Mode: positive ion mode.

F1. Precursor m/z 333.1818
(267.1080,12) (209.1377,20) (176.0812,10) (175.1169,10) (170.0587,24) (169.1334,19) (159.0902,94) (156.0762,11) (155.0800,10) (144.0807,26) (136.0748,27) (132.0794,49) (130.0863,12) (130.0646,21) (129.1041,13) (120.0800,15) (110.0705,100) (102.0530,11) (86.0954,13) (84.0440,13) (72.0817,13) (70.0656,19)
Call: Small ions: 169.1334 C9H17N2O+, 159.0902 C10H11N2+, 144.0807 C10H10N+, 132.0794 C9H10N+, 130.0863 C6H12NO2+, 130.0646 C9H8N+, 110.0705 C5H8N3+, 86.0954 C5H12N+, 84.0440 C4H6NO+. Retention 61 s.

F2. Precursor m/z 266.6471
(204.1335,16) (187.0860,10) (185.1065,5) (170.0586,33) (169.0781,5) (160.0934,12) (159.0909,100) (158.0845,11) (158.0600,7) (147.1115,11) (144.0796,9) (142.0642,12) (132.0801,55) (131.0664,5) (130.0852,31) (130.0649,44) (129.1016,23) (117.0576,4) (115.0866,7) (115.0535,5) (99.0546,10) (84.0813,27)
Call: No annotation. Retention 55 s.

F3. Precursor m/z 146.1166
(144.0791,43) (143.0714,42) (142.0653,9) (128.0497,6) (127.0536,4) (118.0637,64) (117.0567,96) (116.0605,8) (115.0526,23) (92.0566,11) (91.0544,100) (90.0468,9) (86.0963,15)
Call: The ion is C7H16NO2+. Much of the strong signal is not assigned to this ion. Retention 58 s.

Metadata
Source: Mus musculus
Acquired on: impact
Method: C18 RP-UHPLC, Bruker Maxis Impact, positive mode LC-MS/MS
